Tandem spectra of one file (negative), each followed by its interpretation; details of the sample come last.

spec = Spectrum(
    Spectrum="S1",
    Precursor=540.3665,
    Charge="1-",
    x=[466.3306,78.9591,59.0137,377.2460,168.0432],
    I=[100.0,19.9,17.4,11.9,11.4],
    assignment=["C23H49NO6P- loss of C3H6O2","O3P-","C2H3O2-","C19H38O5P-","C4H11NO4P-"]
)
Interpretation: A weak lead: PC O-16:0, C24H52NO6P, [M+CH3COO]-. (p = 0.61). Eluted at 9.8 min. CE 30.

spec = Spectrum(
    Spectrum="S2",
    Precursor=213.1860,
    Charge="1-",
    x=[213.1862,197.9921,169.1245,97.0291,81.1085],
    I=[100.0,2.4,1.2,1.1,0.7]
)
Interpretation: Ion formula probably C13H25O2-. Eluted at 9.8 min. CE 30.

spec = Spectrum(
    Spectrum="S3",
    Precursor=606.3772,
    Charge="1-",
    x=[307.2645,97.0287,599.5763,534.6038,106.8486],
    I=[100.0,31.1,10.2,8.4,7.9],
    assignment=["C20H35O2-","C5H5O2-","","",""]
)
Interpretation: Probably LPC 20:2, C28H54NO7P, as [M+CH3COO]-. This scan alone may not settle the call. (p = 0.79). Eluted at 9.8 min. CE 30.

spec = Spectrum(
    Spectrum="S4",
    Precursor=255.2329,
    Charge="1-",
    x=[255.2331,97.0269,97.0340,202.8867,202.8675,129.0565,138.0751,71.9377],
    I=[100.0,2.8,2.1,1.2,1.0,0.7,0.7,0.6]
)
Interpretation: Ion formula probably C16H31O2-. May be an in-source fragment. Eluted at 9.8 min. CE 30.

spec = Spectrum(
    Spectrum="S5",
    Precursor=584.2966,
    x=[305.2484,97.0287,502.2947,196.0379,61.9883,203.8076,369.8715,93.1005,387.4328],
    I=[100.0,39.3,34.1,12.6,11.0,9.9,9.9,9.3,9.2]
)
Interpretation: Formula candidates: C29H47NO9P- (score 0.20, explains 70%). Eluted at 9.8 min. CE 30.

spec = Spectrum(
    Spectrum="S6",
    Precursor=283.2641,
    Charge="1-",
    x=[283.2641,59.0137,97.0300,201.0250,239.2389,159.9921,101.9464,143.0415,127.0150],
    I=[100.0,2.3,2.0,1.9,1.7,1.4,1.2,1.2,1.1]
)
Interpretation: Ion C18H35O2-, likely [M-H]- of C18H36O2; structure open. Eluted at 9.8 min. CE 30.

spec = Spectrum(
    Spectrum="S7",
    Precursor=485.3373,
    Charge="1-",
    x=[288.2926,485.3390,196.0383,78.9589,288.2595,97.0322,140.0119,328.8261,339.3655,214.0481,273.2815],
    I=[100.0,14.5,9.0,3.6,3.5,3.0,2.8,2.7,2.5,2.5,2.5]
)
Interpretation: Formula candidates: C22H50N2O7P- (score 0.42, explains 82%). Eluted at 9.9 min. CE 30.

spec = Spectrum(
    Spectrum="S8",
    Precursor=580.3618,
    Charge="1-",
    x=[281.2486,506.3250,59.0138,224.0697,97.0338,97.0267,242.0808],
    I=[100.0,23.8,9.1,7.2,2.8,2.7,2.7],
    assignment=["C18H33O2-","C25H49NO7P- loss of C3H6O2","C2H3O2-","C7H15NO5P-","","",""]
)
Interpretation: A weak lead: LPC 18:1, C26H52NO7P, [M+CH3COO]-. (p = 0.57). Eluted at 9.9 min. CE 30.

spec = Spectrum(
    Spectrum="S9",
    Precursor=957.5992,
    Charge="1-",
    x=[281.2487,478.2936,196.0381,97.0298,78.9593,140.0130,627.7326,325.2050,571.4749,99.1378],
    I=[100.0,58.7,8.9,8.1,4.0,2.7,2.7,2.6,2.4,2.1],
    assignment=["C18H33O2-","","C5H11NO5P-","C5H5O2-","","","","","",""]
)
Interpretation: Ion formula probably C46H91N2O14P2-. Likely class: Glycerophospholipids. (p = 0.83). Eluted at 9.9 min. CE 30.

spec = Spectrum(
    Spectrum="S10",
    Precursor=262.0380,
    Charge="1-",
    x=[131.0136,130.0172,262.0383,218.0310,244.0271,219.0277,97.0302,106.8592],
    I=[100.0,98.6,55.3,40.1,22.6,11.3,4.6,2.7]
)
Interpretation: Reads as metal adduct ion. (p = 0.60). Eluted at 9.9 min. CE 30.

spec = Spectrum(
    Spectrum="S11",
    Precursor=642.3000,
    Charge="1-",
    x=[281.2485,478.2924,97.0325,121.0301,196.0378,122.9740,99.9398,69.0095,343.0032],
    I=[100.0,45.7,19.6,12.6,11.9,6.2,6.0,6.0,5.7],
    assignment=["C18H33O2-","","C5H4FN-•","","","C2FO5-","","",""]
)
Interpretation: Probably LPE 22:4, C27H48NO7P, as [M+CF3COO]-. This ion alone may not settle the call. (p = 0.88). Eluted at 10.0 min. CE 30.

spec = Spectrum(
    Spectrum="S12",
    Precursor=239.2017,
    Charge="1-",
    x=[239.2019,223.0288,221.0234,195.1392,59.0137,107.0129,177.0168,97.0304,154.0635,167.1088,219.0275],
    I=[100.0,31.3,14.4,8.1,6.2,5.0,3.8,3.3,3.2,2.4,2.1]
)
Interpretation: Ion C15H27O2-, likely [M-H]- of C15H28O2; structure open. Eluted at 10.0 min. CE 30.

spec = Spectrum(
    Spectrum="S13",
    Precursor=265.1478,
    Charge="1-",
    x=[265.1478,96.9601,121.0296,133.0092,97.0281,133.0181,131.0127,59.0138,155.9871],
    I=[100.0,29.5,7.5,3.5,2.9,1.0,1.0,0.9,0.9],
    assignment=["precursor","HO4S-","","","","","","",""]
)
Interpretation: Likely Dodecyl sulfate, CCCCCCCCCCCCOS(=O)(=O)O or a close isomer (C12H26O4S, [M-H]-). Likely class: Organic sulfuric acids and derivatives. (p = 0.74). Eluted at 10.0 min. CE 30.
Ranked candidates for C12H26O4S [M-H]-: Dodecyl sulfate, CCCCCCCCCCCCOS(=O)(=O)O, p=0.74; something else, p=0.26

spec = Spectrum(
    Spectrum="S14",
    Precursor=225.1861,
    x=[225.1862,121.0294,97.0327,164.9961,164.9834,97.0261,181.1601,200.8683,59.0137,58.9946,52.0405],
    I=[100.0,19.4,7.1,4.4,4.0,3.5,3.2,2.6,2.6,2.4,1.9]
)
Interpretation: Ion formula C14H25O2-; adduct and structure open. This scan alone may not settle the call. Eluted at 10.1 min. CE 30.

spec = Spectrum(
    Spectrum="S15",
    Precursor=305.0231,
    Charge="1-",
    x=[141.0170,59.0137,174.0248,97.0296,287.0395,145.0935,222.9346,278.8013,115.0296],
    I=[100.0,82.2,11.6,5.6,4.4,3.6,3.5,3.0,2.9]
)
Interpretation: Probably not a sample metabolite as such: salt cluster ion, C8H12O8Na3-. (p = 0.96). Eluted at 10.1 min. CE 30.

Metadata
Source: Mus musculus
Acquired on: Thermo Q Exactive Plus Orbitrap
Sample: strain: N2A Piezo1 knockout cell line; material: Neuro2A cells; time: 48 hours after transfection; method: negative ionization, reversed phase lipidomics; chromatography: Reversed phase; Agilent InfinityLab Poroshell 120 EC-C18 (100 x 3mm,2.7um)
Dataset: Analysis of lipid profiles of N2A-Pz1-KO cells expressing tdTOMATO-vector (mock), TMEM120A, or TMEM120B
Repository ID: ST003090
